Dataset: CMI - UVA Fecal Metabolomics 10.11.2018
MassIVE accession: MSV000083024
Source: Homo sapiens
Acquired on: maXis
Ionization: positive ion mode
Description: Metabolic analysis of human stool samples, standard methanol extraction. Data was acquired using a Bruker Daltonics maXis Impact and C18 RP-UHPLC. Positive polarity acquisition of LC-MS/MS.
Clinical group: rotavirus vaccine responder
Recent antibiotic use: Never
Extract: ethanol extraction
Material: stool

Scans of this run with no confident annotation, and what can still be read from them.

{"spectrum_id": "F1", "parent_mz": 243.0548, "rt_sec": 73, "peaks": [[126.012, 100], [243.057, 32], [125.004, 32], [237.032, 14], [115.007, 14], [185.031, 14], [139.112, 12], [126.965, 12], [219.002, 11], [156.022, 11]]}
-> Peaks explained: 156.022 C5H6N3OS+, 126.012 C4H4N3S+. Ion formula probably C8H11N4O3S+. (p = 0.59).
Chance of each structure for C8H10N4O3S [M+H]+: CON=C(C(=O)NCC=O)c1csc(N)n1: 38% | not listed: 62%

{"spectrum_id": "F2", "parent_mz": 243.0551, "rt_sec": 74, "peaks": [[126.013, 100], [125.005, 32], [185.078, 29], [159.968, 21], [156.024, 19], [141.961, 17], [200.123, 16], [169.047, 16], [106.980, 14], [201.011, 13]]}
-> Fragment formulas: 126.013 C4H4N3S+, 125.005 C6H5OS+, 106.980 C2H3O3S+. Ion formula probably C8H11N4O3S+. (p = 0.58).
Chance of each structure for C8H10N4O3S [M+H]+: CON=C(C(=O)NCC=O)c1csc(N)n1: 38% | not listed: 62%

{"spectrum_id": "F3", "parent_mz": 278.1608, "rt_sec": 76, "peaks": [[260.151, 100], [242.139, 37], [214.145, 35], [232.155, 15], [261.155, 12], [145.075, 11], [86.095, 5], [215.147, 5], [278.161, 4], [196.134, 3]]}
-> Ion formula probably C12H24NO6+. This scan alone may not settle the call.
